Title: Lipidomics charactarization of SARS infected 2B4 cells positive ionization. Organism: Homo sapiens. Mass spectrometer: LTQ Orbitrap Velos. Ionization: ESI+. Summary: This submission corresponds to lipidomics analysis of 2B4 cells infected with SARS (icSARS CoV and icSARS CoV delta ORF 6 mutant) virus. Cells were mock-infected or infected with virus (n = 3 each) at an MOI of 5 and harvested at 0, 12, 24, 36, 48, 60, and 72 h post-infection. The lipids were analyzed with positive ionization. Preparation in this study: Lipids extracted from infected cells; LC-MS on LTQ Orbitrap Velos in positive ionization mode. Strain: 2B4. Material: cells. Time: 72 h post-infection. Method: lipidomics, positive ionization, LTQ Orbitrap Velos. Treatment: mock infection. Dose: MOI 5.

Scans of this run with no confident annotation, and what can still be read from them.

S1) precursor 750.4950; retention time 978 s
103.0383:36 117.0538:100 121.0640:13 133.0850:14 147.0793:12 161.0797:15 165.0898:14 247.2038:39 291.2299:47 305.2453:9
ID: [M+NH4]+ of C38H68O13, probably CCCCCCCCCc1ccc(OCCOCCOCCOCCOCCOCCOCCOCCOCCOCCOCC(=O)OC)cc1.
Annotated peaks: 103.0383 C4H7O3+ (piece *COCC(=O)OC); 117.0538 C5H9O3+ (piece *CCOCC(=O)OC); 121.0640 C8H9O+; 133.0850 C6H13O3+; 147.0793 C10H11O+; 161.0797 C7H13O4+ (piece *CCOCCOCC(=O)OC); 165.0898 C10H13O2+; 247.2038 C17H27O+ (piece *CCOc1ccc(CCCCCCCCC)cc1); 291.2299 C19H31O2+ (piece *CCOCCOc1ccc(CCCCCCCCC)cc1); 305.2453 C20H33O2+
Candidates for C38H68O13 [M+NH4]+, with the chance of each: 72% CCCCCCCCCc1ccc(OCCOCCOCCOCCOCCOCCOCCOCCOCCOCCOCC(=O)OC)cc1; 5% CCCCCCCCCc1ccc(OCCOCCOCCOCCOCCOCCOCCOCCOCCOCCOCCC(=O)O)cc1; 23% not listed

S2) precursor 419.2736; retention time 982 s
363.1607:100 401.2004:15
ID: Tentative composition C23H40NaO5+. This ion alone may not settle the call.

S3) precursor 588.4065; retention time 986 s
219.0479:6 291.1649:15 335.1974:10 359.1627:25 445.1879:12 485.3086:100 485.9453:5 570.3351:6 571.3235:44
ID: Ion C31H58NO9+, likely [M+NH4]+ of C31H54O9; structure open. A better scan would help confirm this.
Annotated peaks: 219.0479 C8H11O7+; 485.3086 C26H45O8+
Candidates for C31H54O9 [M+NH4]+, with the chance of each: 34% CCCCCCCCCc1ccc(OCCOCCOCCOCCOCCOCCOCCC(=O)OC)cc1; 11% CCCCCCCCCc1ccc(OCCOCCOCCOCCOCCOCCOCCCC(=O)O)cc1; 55% not listed

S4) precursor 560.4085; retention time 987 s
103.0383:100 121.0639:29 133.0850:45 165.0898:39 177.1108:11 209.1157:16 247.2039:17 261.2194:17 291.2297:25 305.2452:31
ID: Tentative composition C30H58NO8+.
Annotated peaks: 103.0383 C4H7O3+; 121.0639 C8H9O+; 165.0898 C10H13O2+; 209.1157 C12H17O3+; 247.2039 C17H27O+; 261.2194 C18H29O+; 291.2297 C19H31O2+; 305.2452 C20H33O2+
Candidates for C30H54O8 [M+NH4]+, with the chance of each: 7% CCCCCCCCCCc1ccc(OCCOCCOCCOCCOCCOCCOCCO)cc1 (in silico); 3% CCCCCCCC(C)(C)c1ccc(OCCOCCOCCOCCOCCOCCOCCO)cc1 (in silico); 90% not listed

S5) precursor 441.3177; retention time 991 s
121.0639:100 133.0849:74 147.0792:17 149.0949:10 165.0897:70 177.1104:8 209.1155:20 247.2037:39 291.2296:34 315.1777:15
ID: Tentatively CCCCCCCCCc1ccc(OCCOCCOCCOCCOCCO)cc1 or a related isomer (C25H44O6, [M+H]+).
Annotated peaks: 121.0639 C8H9O+; 147.0792 C10H11O+; 149.0949 C10H13O+; 165.0897 C10H13O2+; 209.1155 C12H17O3+; 247.2037 C17H27O+; 291.2296 C19H31O2+; 315.1777 C16H27O6+
Candidates for C25H44O6 [M+H]+, with the chance of each: 11% CCCCCCCCCc1ccc(OCCOCCOCCOCCOCCO)cc1; 9% CCCCCCC(C)(C)c1ccc(OCCOCCOCCOCCOCCO)cc1; 4% CCC(C)CCC(CC)c1ccc(OCCOCCOCCOCCOCCO)cc1; 76% not listed

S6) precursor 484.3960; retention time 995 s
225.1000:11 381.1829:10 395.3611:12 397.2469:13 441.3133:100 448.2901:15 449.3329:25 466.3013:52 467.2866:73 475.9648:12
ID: Tentative composition C28H54NO5+. A better scan would help confirm this. Some main peaks are unassigned, so the spectrum may be mixed.

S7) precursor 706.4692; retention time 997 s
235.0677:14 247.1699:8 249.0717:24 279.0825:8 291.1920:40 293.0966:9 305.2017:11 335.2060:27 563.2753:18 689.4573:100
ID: Tentative composition C36H68NO12+. A better scan would help confirm this. Some main peaks are unassigned, so the spectrum may be mixed.

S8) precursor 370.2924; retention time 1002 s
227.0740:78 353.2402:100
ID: Tentative composition C21H40NO4+. Some main peaks are unassigned, so the spectrum may be mixed.

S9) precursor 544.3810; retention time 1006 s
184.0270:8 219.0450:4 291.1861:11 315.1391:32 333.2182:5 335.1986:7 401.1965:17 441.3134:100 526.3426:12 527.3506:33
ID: Tentative composition C29H54NO8+. A better scan would help confirm this. Some main peaks are unassigned, so the spectrum may be mixed.

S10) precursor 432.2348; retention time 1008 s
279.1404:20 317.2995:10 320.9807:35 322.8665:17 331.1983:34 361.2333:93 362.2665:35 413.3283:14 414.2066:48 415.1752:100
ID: Tentative composition C24H34NO6+. A better scan would help confirm this.

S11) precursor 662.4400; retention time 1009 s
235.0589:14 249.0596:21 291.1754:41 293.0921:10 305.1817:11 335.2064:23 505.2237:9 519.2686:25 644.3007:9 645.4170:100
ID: Tentative composition C34H64NO11+. A better scan would help confirm this.
Annotated peaks: 235.0589 C12H11O5+; 249.0596 C9H13O8+; 335.2064 C19H29NO4+•; 645.4170 C34H61O11+ (loss of NH3)

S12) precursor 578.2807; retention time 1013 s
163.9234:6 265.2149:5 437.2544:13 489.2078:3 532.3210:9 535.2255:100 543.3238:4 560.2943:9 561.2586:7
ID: Tentative composition C28H46NNaO8P+.
Annotated peaks: 265.2149 C17H29O2+; 535.2255 C25H39NNaO8P+•

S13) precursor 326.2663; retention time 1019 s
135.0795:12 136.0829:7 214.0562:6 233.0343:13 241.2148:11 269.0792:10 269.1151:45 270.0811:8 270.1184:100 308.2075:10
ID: Tentative composition C17H37NNaO3+. This ion alone may not settle the call.

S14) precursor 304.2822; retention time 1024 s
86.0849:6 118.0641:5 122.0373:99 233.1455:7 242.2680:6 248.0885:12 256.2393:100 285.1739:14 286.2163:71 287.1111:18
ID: Composition C17H38NO3+; not identified further. A better scan would help confirm this.

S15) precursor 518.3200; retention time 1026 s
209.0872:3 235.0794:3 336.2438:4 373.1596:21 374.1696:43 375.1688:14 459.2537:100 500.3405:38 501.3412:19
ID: Tentative composition C26H49NO7P+. A better scan would help confirm this.
